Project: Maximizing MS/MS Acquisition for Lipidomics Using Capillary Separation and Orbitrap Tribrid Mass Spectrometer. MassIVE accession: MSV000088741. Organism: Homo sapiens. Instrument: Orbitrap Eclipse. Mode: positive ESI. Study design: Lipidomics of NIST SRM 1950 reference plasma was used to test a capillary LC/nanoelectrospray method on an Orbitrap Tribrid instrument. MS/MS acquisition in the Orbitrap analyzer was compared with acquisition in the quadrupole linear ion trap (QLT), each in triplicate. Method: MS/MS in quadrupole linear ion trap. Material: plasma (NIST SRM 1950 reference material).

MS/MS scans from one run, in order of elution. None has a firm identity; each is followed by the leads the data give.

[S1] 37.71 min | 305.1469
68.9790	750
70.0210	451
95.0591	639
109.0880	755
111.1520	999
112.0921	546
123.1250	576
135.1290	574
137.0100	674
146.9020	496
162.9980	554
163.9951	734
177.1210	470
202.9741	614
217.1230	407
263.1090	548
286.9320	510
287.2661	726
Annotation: Tentative composition C14H22N2NaO4+. Another ion of the same compound would help confirm this. Much of the strong signal is not assigned to this ion.

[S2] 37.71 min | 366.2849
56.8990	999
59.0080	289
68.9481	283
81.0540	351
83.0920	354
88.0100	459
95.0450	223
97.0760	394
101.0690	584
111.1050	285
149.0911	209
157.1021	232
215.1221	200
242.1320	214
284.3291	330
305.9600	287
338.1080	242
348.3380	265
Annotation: Unknown.

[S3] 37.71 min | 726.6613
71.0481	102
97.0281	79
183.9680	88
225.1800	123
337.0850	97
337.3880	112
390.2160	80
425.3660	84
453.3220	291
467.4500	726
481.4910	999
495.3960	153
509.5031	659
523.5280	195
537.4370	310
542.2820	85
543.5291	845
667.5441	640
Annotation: Tentative composition C44H88NO6+. A better scan would help confirm this. Much of the strong signal is not assigned to this ion.

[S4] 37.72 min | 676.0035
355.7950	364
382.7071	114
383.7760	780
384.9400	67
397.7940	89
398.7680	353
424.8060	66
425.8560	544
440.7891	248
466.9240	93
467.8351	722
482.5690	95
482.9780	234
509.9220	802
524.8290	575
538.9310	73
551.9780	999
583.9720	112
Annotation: Reads as inorganic or metal-containing ion.

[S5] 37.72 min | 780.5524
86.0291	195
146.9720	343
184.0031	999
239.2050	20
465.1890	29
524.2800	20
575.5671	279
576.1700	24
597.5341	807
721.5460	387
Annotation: C42H80NNaO8P+; most likely C42H80NO8P as [M+Na]+. No structure assigned. A better scan would help confirm this.
Peaks: 146.9720 C3H2NO4P+•

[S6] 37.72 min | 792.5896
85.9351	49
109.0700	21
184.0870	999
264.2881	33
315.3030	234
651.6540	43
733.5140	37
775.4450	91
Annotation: Tentatively the lipid PC 38:4 (C46H84NO8P, [M+H-H2O]+). A better scan would help confirm this.
Peaks: 184.0870 C13H12O+• | 315.3030 C23H39+

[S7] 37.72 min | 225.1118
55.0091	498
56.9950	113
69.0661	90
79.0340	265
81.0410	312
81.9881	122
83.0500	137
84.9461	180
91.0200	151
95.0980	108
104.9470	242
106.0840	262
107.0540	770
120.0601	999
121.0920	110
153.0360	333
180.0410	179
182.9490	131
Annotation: Tentative composition C12H17O4+. A better scan would help confirm this. Much of the strong signal is not assigned to this ion.

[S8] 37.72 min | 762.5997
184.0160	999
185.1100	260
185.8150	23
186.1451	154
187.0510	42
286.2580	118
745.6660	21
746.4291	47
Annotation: C42H85NO8P+; most likely C42H85NO8P as [M]+. No structure assigned.
Peaks: 184.0160 C7H7NO3P+ | 187.0510 C8H12O3P+

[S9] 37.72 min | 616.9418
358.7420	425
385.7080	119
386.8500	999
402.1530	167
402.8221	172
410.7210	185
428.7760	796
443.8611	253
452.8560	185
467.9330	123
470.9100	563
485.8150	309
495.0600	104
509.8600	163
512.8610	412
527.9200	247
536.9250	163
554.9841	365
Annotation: Reads as inorganic or metal-containing ion.

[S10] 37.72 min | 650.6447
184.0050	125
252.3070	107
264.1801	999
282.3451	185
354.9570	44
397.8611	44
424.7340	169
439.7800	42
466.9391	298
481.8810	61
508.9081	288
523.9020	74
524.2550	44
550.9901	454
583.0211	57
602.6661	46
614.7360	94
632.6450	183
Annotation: Tentative composition C42H84NO3+. Another ion of the same compound would help confirm this. Much of the strong signal is not assigned to this ion.

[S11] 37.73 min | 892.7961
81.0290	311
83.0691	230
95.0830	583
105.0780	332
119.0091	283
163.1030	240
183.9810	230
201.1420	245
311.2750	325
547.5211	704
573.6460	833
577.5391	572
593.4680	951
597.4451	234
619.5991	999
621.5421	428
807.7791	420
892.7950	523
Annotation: Tentatively the lipid HexCer 49:1;O2 (C55H107NO8, [M+H-H2O]+).

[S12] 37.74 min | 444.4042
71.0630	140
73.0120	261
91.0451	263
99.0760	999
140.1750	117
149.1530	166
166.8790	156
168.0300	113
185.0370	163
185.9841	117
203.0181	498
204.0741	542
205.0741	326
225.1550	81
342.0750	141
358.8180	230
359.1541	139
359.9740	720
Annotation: Composition C26H54NO4+; not identified further. A better scan would help confirm this. Much of the strong signal is not assigned to this ion.

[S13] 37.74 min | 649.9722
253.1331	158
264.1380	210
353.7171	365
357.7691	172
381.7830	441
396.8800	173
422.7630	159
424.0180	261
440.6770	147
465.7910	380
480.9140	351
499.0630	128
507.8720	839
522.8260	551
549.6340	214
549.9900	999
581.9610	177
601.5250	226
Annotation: Reads as inorganic or metal-containing ion.

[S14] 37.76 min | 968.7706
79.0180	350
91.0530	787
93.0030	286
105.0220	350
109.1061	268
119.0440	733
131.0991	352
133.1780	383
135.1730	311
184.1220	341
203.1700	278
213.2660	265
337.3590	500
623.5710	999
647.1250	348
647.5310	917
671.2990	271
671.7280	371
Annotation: Tentative composition C63H102NO6+. Much of the strong signal is not assigned to this ion.

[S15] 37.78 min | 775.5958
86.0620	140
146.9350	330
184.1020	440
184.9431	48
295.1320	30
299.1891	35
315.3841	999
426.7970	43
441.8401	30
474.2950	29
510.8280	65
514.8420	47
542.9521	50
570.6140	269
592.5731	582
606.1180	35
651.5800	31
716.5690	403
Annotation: Tentative composition C42H84N2O8P+.

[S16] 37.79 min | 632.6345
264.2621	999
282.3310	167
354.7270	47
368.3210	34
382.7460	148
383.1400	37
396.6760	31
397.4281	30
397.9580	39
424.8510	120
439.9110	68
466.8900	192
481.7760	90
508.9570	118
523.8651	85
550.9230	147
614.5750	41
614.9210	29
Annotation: Tentative composition C42H82NO2+. Much of the strong signal is not assigned to this ion.

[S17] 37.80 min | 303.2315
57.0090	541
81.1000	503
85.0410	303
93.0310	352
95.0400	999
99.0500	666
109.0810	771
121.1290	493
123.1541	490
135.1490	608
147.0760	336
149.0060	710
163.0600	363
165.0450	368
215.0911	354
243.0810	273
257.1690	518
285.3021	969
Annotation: Unassigned.

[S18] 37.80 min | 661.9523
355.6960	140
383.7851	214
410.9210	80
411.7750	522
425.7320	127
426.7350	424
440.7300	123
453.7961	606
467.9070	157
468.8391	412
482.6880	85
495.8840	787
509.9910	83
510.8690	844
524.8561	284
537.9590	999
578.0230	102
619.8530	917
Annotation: Reads as inorganic or metal-containing ion.

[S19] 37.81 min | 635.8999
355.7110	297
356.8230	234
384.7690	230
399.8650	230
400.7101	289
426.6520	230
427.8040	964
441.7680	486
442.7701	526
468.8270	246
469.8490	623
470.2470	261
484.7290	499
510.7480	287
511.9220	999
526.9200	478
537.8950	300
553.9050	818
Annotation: Reads as inorganic or metal-containing ion.

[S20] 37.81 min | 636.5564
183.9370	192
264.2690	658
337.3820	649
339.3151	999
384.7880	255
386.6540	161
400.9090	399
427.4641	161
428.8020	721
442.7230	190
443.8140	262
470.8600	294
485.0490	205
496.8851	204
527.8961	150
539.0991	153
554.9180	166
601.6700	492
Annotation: Tentative composition C39H74NO5+. Much of the strong signal is not assigned to this ion.

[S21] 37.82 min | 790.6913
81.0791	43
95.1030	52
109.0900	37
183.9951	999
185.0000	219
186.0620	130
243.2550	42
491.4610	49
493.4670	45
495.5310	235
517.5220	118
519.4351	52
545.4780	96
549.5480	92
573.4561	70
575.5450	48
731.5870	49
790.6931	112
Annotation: Tentative composition C49H92NO6+. Much of the strong signal is not assigned to this ion.

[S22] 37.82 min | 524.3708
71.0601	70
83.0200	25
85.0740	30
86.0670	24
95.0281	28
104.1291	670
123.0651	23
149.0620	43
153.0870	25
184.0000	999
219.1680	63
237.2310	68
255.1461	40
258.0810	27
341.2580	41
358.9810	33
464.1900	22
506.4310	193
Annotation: Tentative composition C26H55NO7P+.
Peaks: 184.0000 C3H7NO6P+

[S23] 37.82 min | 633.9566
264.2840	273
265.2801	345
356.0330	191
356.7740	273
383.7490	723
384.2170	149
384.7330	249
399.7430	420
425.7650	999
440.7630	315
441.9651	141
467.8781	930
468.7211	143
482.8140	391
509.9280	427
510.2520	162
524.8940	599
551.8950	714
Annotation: Reads as inorganic or metal-containing ion.

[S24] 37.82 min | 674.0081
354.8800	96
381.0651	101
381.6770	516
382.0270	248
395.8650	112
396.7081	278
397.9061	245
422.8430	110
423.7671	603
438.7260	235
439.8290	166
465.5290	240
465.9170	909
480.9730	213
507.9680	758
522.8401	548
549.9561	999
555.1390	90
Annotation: Reads as inorganic or metal-containing ion.

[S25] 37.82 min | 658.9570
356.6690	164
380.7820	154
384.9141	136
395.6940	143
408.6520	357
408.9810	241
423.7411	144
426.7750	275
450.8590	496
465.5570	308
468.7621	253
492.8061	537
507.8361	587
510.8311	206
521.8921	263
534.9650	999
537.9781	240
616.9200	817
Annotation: Reads as inorganic or metal-containing ion.
